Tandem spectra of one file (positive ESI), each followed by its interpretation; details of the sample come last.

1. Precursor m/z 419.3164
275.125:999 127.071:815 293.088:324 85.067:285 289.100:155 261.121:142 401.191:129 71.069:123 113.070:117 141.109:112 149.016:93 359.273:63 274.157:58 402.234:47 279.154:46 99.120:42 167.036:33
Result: Tentative composition C26H43O4+. A better scan would help confirm this. Some main peaks are unassigned, so the spectrum may be mixed. RT 788 s.

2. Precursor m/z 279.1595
149.024:999[C8H5O3+] 279.157:115[precursor]
Result: C16H23O4+; most likely C16H22O4 as [M+H]+. No structure assigned. (p = 0.78). RT 790 s.
Chance of each structure for C16H22O4 [M+H]+: Dibutyl phthalate, CCCCOC(=O)c1ccccc1C(=O)OCCCC (0.30); Diisobutyl phthalate, CC(C)COC(=O)c1ccccc1C(=O)OCC(C)C (0.07); Octyl hydrogen phthalate, CCCCCCCCOC(=O)c1ccccc1C(=O)O (0.07); other (0.56)

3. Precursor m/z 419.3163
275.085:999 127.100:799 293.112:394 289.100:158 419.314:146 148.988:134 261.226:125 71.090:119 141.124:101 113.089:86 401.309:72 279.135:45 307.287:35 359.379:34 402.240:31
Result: Tentative composition C26H43O4+. A better scan would help confirm this. Some main peaks are unassigned, so the spectrum may be mixed. RT 797 s.

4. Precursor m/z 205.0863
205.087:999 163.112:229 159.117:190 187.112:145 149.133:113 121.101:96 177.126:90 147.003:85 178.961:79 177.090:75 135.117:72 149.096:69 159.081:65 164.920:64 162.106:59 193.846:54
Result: Tentative composition C12H13O3+. A better scan would help confirm this. RT 798 s.

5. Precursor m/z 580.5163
133.086:999 283.175:553[C12H27O7+] 177.112:367 195.123:91[C8H19O5+] 239.149:90[C10H23O6+] 184.073:49 219.175:45[C15H23O+] 117.055:35 423.334:34
Result: C32H70NO7+; most likely C32H66O7 as [M+NH4]+. No structure assigned. (p = 0.74). RT 799 s.
Chance of each structure for C32H66O7 [M+NH4]+: CCCCCCCCCCOCCOCCOCCOCCOCCOCCOCCCCCCCCCC (0.28); CCCCCCCCCCCCCCCCCCCCOCCOCCOCCOCCOCCOCCO (in silico) (0.06); other (0.66)

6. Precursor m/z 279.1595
149.024:999[C8H5O3+] 279.157:92[precursor] 237.176:38
Result: C16H23O4+; most likely C16H22O4 as [M+H]+. No structure assigned. Class: Benzene and substituted derivatives. (p = 0.78). RT 812 s.
Chance of each structure for C16H22O4 [M+H]+: Dibutyl phthalate, CCCCOC(=O)c1ccccc1C(=O)OCCCC (0.30); Diisobutyl phthalate, CC(C)COC(=O)c1ccccc1C(=O)OCC(C)C (0.06); Octyl hydrogen phthalate, CCCCCCCCOC(=O)c1ccccc1C(=O)O (0.05); other (0.59)

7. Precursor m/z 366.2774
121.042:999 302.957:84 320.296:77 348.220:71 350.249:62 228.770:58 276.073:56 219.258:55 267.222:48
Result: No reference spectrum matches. Formula candidates: C18H41NO4P+ 0.13. RT 815 s.

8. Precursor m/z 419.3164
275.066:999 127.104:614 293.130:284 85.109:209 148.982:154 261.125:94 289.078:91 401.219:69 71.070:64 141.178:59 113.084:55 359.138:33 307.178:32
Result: Tentative composition C26H43O4+. A better scan would help confirm this. Some main peaks are unassigned, so the spectrum may be mixed. RT 818 s.

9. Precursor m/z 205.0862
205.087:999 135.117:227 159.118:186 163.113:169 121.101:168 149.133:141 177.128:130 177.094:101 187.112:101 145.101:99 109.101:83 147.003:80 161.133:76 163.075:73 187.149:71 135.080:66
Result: Composition C12H13O3+; not identified further. A better scan would help confirm this. RT 818 s.

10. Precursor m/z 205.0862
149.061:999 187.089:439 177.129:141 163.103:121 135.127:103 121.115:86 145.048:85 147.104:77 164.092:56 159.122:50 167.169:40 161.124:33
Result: Composition C12H13O3+; not identified further. A better scan would help confirm this. Some main peaks are unassigned, so the spectrum may be mixed. RT 819 s.

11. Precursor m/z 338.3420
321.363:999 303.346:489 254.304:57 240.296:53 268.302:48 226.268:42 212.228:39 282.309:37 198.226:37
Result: Composition C22H44NO+; not identified further. A better scan would help confirm this. Some main peaks are unassigned, so the spectrum may be mixed. RT 821 s.

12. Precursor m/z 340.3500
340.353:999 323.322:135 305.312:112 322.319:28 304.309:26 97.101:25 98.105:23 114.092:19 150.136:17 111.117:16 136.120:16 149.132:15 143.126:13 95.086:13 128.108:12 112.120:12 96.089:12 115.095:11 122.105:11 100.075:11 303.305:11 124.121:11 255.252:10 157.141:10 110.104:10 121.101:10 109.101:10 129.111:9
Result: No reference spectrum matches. No confident formula. Mass differences fit H2O + NH3 to 305.312. Small ions: 128.108 C7H14NO+, 121.101 C9H13+, 114.092 C6H12NO+, 111.117 C8H15+, 109.101 C8H13+, 97.101 C7H13+, 95.086 C7H11+. RT 823 s.

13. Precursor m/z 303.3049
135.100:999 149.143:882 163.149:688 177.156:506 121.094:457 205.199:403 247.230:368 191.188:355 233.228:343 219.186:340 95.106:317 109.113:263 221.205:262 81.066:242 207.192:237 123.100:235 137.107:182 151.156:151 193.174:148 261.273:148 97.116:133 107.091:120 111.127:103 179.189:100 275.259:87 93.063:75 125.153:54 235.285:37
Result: Composition C22H39+; not identified further. A better scan would help confirm this. Some main peaks are unassigned, so the spectrum may be mixed. RT 824 s.

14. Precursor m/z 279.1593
149.024:999[C8H5O3+] 279.157:99[precursor] 261.258:88 95.085:64[C7H11+] 97.101:57[C7H13+] 97.065:48[C6H9O+] 111.117:44[C8H15+] 123.117:40 109.101:39 121.101:36
Result: Tentatively Dibutyl phthalate, CCCCOC(=O)c1ccccc1C(=O)OCCCC or a related isomer (C16H22O4, [M+H]+). (p = 0.50). RT 825 s.
Chance of each structure for C16H22O4 [M+H]+: Dibutyl phthalate, CCCCOC(=O)c1ccccc1C(=O)OCCCC (0.50); Diisobutyl phthalate, CC(C)COC(=O)c1ccccc1C(=O)OCC(C)C (0.07); MEHP, CCCCC(CC)COC(=O)c1ccccc1C(=O)O (0.05); other (0.38)

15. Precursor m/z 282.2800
282.280:999[precursor] 265.253:219[C18H33O+] 247.243:213[C18H31+] 97.101:53[C7H13+] 135.117:46[C10H15+] 114.091:45[C6H12NO+] 149.133:44[C11H17+] 128.107:43[C7H14NO+] 111.117:36[C8H15+] 95.086:35[C7H11+] 163.149:35 142.123:35[C8H16NO+] 109.101:30[C8H13+] 156.139:30[C9H18NO+] 121.101:28[C9H13+] 170.154:26[C10H20NO+] 177.164:25 100.076:25[C5H10NO+] 123.117:25[C9H15+] 184.170:25[C11H22NO+] 198.186:23[C12H24NO+] 226.217:23[C14H28NO+] 212.201:21[C13H26NO+] 139.112:21[C9H15O+] 191.180:21 125.096:20[C8H13O+] 111.081:19[C7H11O+] 151.149:18[C11H19+]
Result: Tentatively the lipid FA 18:1 amide (C18H35NO, [M+H]+). (p = 0.60). RT 828 s.

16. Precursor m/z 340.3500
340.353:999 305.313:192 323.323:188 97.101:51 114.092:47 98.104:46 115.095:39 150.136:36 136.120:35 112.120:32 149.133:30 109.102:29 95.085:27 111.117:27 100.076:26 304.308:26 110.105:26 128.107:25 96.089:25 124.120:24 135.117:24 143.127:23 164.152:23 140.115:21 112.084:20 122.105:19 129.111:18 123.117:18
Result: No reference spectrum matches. No confident formula. Mass differences fit NH3 to 323.323, H2O + NH3 to 305.313. Small ions: 135.117 C10H15+, 128.107 C7H14NO+, 123.117 C9H15+, 114.092 C6H12NO+, 111.117 C8H15+, 109.102 C8H13+, 100.076 C5H10NO+, 97.101 C7H13+, 95.085 C7H11+. RT 832 s.

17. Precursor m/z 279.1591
149.024:999[C8H5O3+] 279.158:94[precursor]
Result: C16H23O4+; most likely C16H22O4 as [M+H]+. No structure assigned. Class: Benzene and substituted derivatives. (p = 0.78). RT 833 s.
Chance of each structure for C16H22O4 [M+H]+: Dibutyl phthalate, CCCCOC(=O)c1ccccc1C(=O)OCCCC (0.30); Octyl hydrogen phthalate, CCCCCCCCOC(=O)c1ccccc1C(=O)O (0.06); Diisobutyl phthalate, CC(C)COC(=O)c1ccccc1C(=O)OCC(C)C (0.06); other (0.58)

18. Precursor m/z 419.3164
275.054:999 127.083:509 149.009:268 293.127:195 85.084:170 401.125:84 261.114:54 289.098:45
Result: Tentative composition C26H43O4+. A better scan would help confirm this. Some main peaks are unassigned, so the spectrum may be mixed. RT 837 s.

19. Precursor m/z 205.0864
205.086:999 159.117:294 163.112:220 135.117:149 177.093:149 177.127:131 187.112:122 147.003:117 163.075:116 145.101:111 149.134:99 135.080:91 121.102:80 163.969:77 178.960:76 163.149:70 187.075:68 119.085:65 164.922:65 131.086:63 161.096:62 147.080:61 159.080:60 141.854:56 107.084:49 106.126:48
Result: Composition C12H13O3+; not identified further. A better scan would help confirm this. RT 837 s.

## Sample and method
Organism or sample type: Homo sapiens
Instrument: LTQ Velos ETD
This injection: clinical group: reference population, no known metabolic disease; material: cerebrospinal fluid; method: LC-MS/MS lipidomics, positive mode
Study: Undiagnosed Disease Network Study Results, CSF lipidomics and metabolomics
